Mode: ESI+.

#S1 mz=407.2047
81.0702,"5" C6H9+
95.0493,"4" C6H7O+
95.0857,"5" C7H11+
99.0443,"4" C5H7O2+
107.0859,"5" C8H11+
109.0650,"7" C7H9O+
119.0856,"4" C9H11+
123.0418,"5" C5H8NaO2+
123.0804,"5" C8H11O+
125.0966,"5"
149.0964,"5" C10H13O+
197.0788,"48" C8H14NaO4+
233.1152,"100" C12H18NaO3+
234.1184,"7"
234.1861,"7"
388.2869,"9"
389.2869,"5"
407.2046,"96" precursor
Call: C20H32NaO7+; most likely C20H32O7 as [M+Na]+. No structure assigned. (p = 0.79). tR 4.6 min.
Candidates for C20H32O7 [M+Na]+, with the chance of each: 10% CCC1CC(C)C(=O)C=CC=CC(O)C(C)OC(=O)CC(O)C(OC)C1O | 8% CCC1C(O)C(C)C(=O)C=CC=CCC(C)OC(=O)CC(O)C(OC)C1O | 82% none of these

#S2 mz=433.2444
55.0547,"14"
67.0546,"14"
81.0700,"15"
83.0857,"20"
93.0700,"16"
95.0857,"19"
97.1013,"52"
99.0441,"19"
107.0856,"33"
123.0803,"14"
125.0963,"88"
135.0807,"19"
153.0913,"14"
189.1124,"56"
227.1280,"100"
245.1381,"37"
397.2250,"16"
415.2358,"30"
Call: Reads as magnesium adduct ion (MgC18H39N3O5S+). (p = 0.54). tR 4.6 min.

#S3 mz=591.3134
60.0449,"100" C2H6NO+
79.0545,"8" C6H7+
81.0338,"6" C5H5O+
81.0701,"6" C6H9+
83.0858,"7" C6H11+
89.0599,"8"
97.1013,"7" C7H13+
99.0807,"7" C6H11O+
109.1013,"8" C8H13+
125.0964,"17"
142.1228,"8" C8H16NO+
160.1336,"10" C8H18NO2+
189.1117,"11" C9H17O4+
227.1278,"30" C12H19O4+
229.1445,"9"
245.1369,"13"
399.2375,"12" C21H35O7+
591.3129,"16" precursor
Call: Tentative composition C28H43N6O8+. The call may need more than this one scan. (p = 0.56). tR 4.6 min.

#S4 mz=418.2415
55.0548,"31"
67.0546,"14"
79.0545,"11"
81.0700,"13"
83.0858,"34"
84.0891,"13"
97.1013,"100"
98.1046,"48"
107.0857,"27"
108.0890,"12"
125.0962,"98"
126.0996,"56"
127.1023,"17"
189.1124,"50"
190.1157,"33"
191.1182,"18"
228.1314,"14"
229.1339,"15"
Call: Small ions: 107.0857 C8H11+, 97.1013 C7H13+, 83.0858 C6H11+, 81.0700 C6H9+, 79.0545 C6H7+, 67.0546 C5H7+, 55.0548 C4H7+. tR 4.6 min.

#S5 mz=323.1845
71.0859,"11" C5H11+
81.0702,"16" C6H9+
93.0700,"17" C7H9+
95.0494,"15" C6H7O+
95.0856,"16" C7H11+
99.0442,"12" C5H7O2+
107.0856,"15" C8H11+
109.0652,"16" C7H9O+
109.1014,"11" C8H13+
119.0856,"11" C9H11+
123.0805,"19" C8H11O+
125.0967,"15"
137.0966,"13" C9H13O+
153.0913,"28" C9H13O2+
197.0128,"21"
287.1642,"14" C18H23O3+ (2 H2O lost)
305.1736,"31"
323.1838,"100" precursor
Call: Tentative composition C18H27O5+. (p = 0.60). tR 4.4 min.

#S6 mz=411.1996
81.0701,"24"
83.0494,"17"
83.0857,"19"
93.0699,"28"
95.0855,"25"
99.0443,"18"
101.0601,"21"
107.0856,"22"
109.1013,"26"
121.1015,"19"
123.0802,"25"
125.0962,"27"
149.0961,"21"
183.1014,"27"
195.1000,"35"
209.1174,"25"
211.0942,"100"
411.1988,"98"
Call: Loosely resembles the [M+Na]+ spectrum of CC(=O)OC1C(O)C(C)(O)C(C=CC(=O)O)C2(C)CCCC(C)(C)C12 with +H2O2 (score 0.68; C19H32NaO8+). Formula candidates: C19H32NaO8+, score 0.13. Small ions: 149.0961 C10H13O+, 109.1013 C8H13+, 107.0856 C8H11+, 101.0601 C5H9O2+, 99.0443 C5H7O2+, 95.0855 C7H11+, 93.0699 C7H9+, 83.0857 C6H11+, 83.0494 C5H7O+, 81.0701 C6H9+. tR 4.6 min.

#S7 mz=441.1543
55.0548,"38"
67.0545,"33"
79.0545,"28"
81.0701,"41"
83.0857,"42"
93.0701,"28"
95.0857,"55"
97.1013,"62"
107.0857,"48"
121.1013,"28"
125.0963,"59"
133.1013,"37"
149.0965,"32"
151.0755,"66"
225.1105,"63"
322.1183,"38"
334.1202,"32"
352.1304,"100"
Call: Small ions: 149.0965 C10H13O+, 133.1013 C10H13+, 107.0857 C8H11+, 97.1013 C7H13+, 95.0857 C7H11+, 93.0701 C7H9+, 83.0857 C6H11+, 81.0701 C6H9+, 79.0545 C6H7+, 67.0545 C5H7+, 55.0548 C4H7+. tR 4.6 min.

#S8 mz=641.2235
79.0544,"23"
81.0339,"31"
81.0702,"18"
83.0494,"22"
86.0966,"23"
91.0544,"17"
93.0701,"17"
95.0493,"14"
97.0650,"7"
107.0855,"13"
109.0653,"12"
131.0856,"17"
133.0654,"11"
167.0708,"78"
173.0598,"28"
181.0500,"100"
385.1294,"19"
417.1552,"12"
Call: Small ions: 167.0708 C9H11O3+, 131.0856 C10H11+, 109.0653 C7H9O+, 107.0855 C8H11+, 97.0650 C6H9O+, 95.0493 C6H7O+, 93.0701 C7H9+, 91.0544 C7H7+, 86.0966 C5H12N+, 83.0494 C5H7O+, 81.0702 C6H9+, 81.0339 C5H5O+, 79.0544 C6H7+. Possible markers: 91.0544 (benzyl or tropylium), 86.0966 (leucine or isoleucine immonium). tR 4.3 min.

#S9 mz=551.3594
55.0535,"3"
83.0842,"8"
104.1055,"9"
122.0950,"5"
126.0897,"10"
136.1105,"6"
166.0863,"9" C9H12NO2+
180.1020,"6" C10H14NO2+
184.0736,"10"
197.0121,"8"
295.0854,"9"
300.1829,"8"
301.1908,"100" C18H25N2O2+
302.1942,"9"
331.0629,"3"
426.2757,"73" C25H36N3O3+
427.2783,"9"
551.3654,"48" precursor
Call: Tentative composition C32H47N4O4+. (p = 0.50). tR 4.3 min.

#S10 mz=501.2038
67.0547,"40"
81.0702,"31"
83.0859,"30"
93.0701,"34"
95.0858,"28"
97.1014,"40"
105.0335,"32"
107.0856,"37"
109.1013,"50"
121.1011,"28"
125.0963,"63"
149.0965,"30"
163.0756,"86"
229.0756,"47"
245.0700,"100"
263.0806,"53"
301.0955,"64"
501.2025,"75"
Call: Small ions: 149.0965 C10H13O+, 109.1013 C8H13+, 107.0856 C8H11+, 97.1014 C7H13+, 95.0858 C7H11+, 93.0701 C7H9+, 83.0859 C6H11+, 81.0702 C6H9+, 67.0547 C5H7+. tR 4.3 min.

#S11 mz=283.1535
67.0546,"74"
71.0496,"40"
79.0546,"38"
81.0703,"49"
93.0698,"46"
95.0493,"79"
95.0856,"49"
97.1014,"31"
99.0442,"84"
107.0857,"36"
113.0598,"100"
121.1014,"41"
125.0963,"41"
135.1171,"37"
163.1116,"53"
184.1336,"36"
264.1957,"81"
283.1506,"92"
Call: Small ions: 163.1116 C11H15O+, 135.1171 C10H15+, 113.0598 C6H9O2+, 107.0857 C8H11+, 99.0442 C5H7O2+, 97.1014 C7H13+, 95.0856 C7H11+, 95.0493 C6H7O+, 93.0698 C7H9+, 81.0703 C6H9+, 79.0546 C6H7+, 71.0496 C4H7O+, 67.0546 C5H7+. tR 4.5 min.

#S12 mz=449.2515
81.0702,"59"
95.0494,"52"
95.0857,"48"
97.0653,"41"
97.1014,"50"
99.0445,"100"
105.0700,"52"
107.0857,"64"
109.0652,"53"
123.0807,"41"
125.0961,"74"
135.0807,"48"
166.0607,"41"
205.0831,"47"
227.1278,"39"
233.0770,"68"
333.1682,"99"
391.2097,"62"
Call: Small ions: 166.0607 C7H8N3O2+, 135.0807 C9H11O+, 123.0807 C8H11O+, 109.0652 C7H9O+, 107.0857 C8H11+, 105.0700 C8H9+, 99.0445 C5H7O2+, 97.1014 C7H13+, 97.0653 C6H9O+, 95.0857 C7H11+, 95.0494 C6H7O+, 81.0702 C6H9+. tR 4.4 min.

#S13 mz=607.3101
67.0547,"18" C5H7+
79.0546,"29" C6H7+
81.0337,"29" C5H5O+
81.0701,"23" C6H9+
83.0494,"26" C5H7O+
89.0598,"25"
93.0700,"25" C7H9+
95.0494,"24" C6H7O+
95.0857,"19" C7H11+
97.0649,"20" C6H9O+
105.0698,"20" C8H9+
131.0854,"17" C10H11+
229.0737,"18" C13H11NO3+•
269.1071,"28" C19H13N2+
301.1548,"97" C17H21N2O3+
369.1950,"100" C22H27NO4+•
387.2065,"56" C25H27N2O2+
607.3170,"43" precursor
Call: Tentative composition C33H43N4O7+. A better scan would help confirm this. (p = 0.71). tR 4.4 min.

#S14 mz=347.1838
67.0546,"3" C5H7+
81.0703,"3" C6H9+
93.0702,"4" C7H9+
95.0493,"3" C6H7O+
95.0856,"4" C7H11+
99.0441,"4" C5H7O2+
107.0856,"3" C8H11+
109.1012,"4" C8H13+
111.0809,"3" C7H11O+
123.0807,"3" C8H11O+
133.1013,"3" C10H13+
135.0808,"4" C9H11O+
145.1013,"4" C11H13+
147.0807,"2" C10H11O+
149.0966,"3" C10H13O+
163.0280,"8"
329.1743,"3"
347.1841,"100" precursor
Call: Tentative composition C18H28NaO5+. This ion alone may not settle the call. (p = 0.81). tR 4.5 min.

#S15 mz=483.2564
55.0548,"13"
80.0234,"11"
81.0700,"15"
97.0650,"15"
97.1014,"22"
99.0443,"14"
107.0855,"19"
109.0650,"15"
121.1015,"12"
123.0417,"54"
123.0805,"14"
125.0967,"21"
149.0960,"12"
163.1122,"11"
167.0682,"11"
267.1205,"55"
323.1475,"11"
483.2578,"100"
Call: Formula candidates: C23H40NaO9+, score 0.27. Small ions: 163.1122 C11H15O+, 149.0960 C10H13O+, 123.0805 C8H11O+, 109.0650 C7H9O+, 107.0855 C8H11+, 99.0443 C5H7O2+, 97.1014 C7H13+, 97.0650 C6H9O+, 81.0700 C6H9+, 55.0548 C4H7+. tR 4.4 min.

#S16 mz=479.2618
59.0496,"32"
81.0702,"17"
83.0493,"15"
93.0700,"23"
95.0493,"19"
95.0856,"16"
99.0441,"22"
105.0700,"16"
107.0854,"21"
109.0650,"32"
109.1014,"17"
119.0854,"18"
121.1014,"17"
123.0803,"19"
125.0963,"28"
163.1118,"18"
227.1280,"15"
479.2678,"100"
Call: Formula candidates: C24H40NaO8+, score 0.24. Small ions: 163.1118 C11H15O+, 123.0803 C8H11O+, 119.0854 C9H11+, 109.1014 C8H13+, 109.0650 C7H9O+, 107.0854 C8H11+, 105.0700 C8H9+, 99.0441 C5H7O2+, 95.0856 C7H11+, 95.0493 C6H7O+, 93.0700 C7H9+, 83.0493 C5H7O+, 81.0702 C6H9+, 59.0496 C3H7O+. tR 4.6 min.

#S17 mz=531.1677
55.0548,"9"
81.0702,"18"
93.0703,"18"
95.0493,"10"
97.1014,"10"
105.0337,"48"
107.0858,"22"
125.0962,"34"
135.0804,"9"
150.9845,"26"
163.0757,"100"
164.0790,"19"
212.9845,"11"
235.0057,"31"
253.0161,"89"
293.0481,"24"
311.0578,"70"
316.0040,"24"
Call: Formula candidates: C21H32NaO14+, score 0.39. Small ions: 135.0804 C9H11O+, 107.0858 C8H11+, 97.1014 C7H13+, 95.0493 C6H7O+, 93.0703 C7H9+, 81.0702 C6H9+, 55.0548 C4H7+. tR 4.3 min.

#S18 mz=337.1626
81.0703,"5" C6H9+
93.0700,"4" C7H9+
95.0858,"5" C7H11+
99.0442,"5" C5H7O2+
107.0856,"3" C8H11+
109.0651,"4" C7H9O+
111.0807,"3" C7H11O+
119.0858,"3" C9H11+
121.1015,"3"
123.0807,"5" C8H11O+
125.0962,"3"
147.0805,"3" C10H11O+
149.0964,"3" C10H13O+
165.0913,"3" C10H13O2+
244.1782,"3"
290.1823,"4"
318.2436,"3"
337.1628,"100" precursor
Call: Tentative composition C16H26NaO6+. The call may need more than this one scan. (p = 0.56). tR 4.4 min.

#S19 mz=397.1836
67.0546,"25" C5H7+
81.0701,"57" C6H9+
93.0699,"29" C7H9+
95.0855,"28" C7H11+
97.1013,"26" C7H13+
99.0440,"29" C5H7O2+
107.0857,"45" C8H11+
109.1014,"43" C8H13+
121.1011,"27"
125.0964,"46"
149.0963,"54" C10H13O+
163.1123,"30" C11H15O+
191.1069,"29" C12H15O2+
197.0780,"37" C8H14NaO4+
209.1175,"100" C12H17O3+
226.1442,"39"
272.1278,"28"
397.1818,"63" precursor
Call: Tentative composition C18H30NaO8+. The call may need more than this one scan. (p = 0.59). tR 4.4 min.

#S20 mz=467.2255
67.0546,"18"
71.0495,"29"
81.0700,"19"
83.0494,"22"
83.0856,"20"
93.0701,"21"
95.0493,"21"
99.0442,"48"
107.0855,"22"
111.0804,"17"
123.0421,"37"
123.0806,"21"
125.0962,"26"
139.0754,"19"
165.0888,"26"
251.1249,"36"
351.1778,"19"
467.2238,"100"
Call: Formula candidates: C22H36NaO9+, score 0.19. Small ions: 123.0806 C8H11O+, 111.0804 C7H11O+, 107.0855 C8H11+, 99.0442 C5H7O2+, 95.0493 C6H7O+, 93.0701 C7H9+, 83.0856 C6H11+, 83.0494 C5H7O+, 81.0700 C6H9+, 71.0495 C4H7O+, 67.0546 C5H7+. tR 4.5 min.

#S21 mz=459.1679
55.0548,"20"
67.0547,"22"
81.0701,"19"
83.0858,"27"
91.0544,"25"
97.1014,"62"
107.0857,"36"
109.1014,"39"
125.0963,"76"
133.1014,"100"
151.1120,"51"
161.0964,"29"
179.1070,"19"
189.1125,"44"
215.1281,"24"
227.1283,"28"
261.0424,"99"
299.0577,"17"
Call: Formula candidates: C21H31O9S+, score 0.84. Top candidate: [M+H]+ of C21H30O9S. Under C21H31O9S+: fragment formulas: 299.0577 C13H15O6S+, 261.0424 C10H13O6S+, 227.1283 C12H19O4+, 215.1281 C11H19O4+, 189.1125 C9H17O4+, 179.1070 C11H15O2+, 161.0964 C11H13O+, 151.1120 C10H15O+, 133.1014 C10H13+, 109.1014 C8H13+, 107.0857 C8H11+, 97.1014 C7H13+, 91.0544 C7H7+, 83.0858 C6H11+, 81.0701 C6H9+, 67.0547 C5H7+, 55.0548 C4H7+. tR 4.4 min.

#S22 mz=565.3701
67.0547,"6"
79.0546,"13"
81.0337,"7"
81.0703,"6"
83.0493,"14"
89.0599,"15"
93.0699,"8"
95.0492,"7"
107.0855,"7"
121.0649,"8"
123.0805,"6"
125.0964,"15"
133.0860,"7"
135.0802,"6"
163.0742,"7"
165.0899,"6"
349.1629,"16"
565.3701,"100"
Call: Small ions: 135.0802 C9H11O+, 133.0860 C6H13O3+, 123.0805 C8H11O+, 121.0649 C8H9O+, 107.0855 C8H11+, 95.0492 C6H7O+, 93.0699 C7H9+, 89.0599 C4H9O2+, 83.0493 C5H7O+, 81.0703 C6H9+, 81.0337 C5H5O+, 79.0546 C6H7+, 67.0547 C5H7+. Possible markers: 133.0860 (polyethylene glycol unit), 89.0599 (polyethylene glycol unit). tR 4.5 min.

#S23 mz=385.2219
55.0548,"8" C4H7+
67.0547,"10" C5H7+
69.0703,"4"
81.0701,"6" C6H9+
83.0858,"12" C6H11+
93.0700,"4"
95.0856,"100" C7H11+
97.0649,"4"
97.1013,"23" C7H13+
107.0857,"7" C8H11+
109.1014,"13" C8H13+
111.0806,"4" C7H11O+
123.0805,"9" C8H11O+
125.0963,"26"
159.1022,"4"
189.1123,"15" C9H17O4+
227.1281,"6" C12H19O4+
385.2221,"18" precursor
Call: C20H33O7+; most likely C20H32O7 as [M+H]+. No structure assigned. A better scan would help confirm this. (p = 0.71). tR 4.5 min.

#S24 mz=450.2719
93.0699,"31" C7H9+
95.0857,"34" C7H11+
97.1012,"60" C7H13+
99.0440,"41" C5H7O2+
107.0857,"42" C8H11+
125.0963,"90"
135.0804,"32" C9H11O+
165.0906,"35" C10H13O2+
189.1124,"59" C9H17O4+
191.1049,"28"
193.1206,"62"
227.1276,"100" C12H19O4+
245.1389,"33" C12H21O5+
249.1103,"33"
249.1471,"27"
307.1535,"38"
351.2157,"43" C20H31O5+ (CH9NO4 lost)
415.2356,"43"
Call: Tentative composition C21H40NO9+. tR 4.6 min.

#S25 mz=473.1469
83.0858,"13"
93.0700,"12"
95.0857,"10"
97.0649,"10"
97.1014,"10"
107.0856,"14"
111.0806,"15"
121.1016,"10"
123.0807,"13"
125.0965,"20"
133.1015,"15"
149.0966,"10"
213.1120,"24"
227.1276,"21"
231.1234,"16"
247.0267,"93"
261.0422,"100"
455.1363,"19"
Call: Formula candidates: C21H29O10S+, score 0.88. Top candidate: [M+H]+ of C21H28O10S. Under C21H29O10S+: fragment formulas: 455.1363 C21H27O9S+, 261.0422 C10H13O6S+, 247.0267 C9H11O6S+, 231.1234 C11H19O5+, 227.1276 C12H19O4+, 213.1120 C11H17O4+, 149.0966 C10H13O+, 133.1015 C10H13+, 123.0807 C8H11O+, 111.0806 C7H11O+, 107.0856 C8H11+, 97.1014 C7H13+, 97.0649 C6H9O+, 95.0857 C7H11+, 93.0700 C7H9+, 83.0858 C6H11+. Mass differences fit H2O to 455.1363. tR 4.3 min.

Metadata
Organism or sample type: Homo sapiens
Mass spectrometer: Q Exactive
Preparation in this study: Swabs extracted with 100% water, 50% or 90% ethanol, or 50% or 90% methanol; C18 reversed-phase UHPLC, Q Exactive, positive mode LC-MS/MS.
Sample: extract: 90% ethanol; material: feces; swab type: S3; method: C18 RP-UHPLC Q Exactive positive
Title: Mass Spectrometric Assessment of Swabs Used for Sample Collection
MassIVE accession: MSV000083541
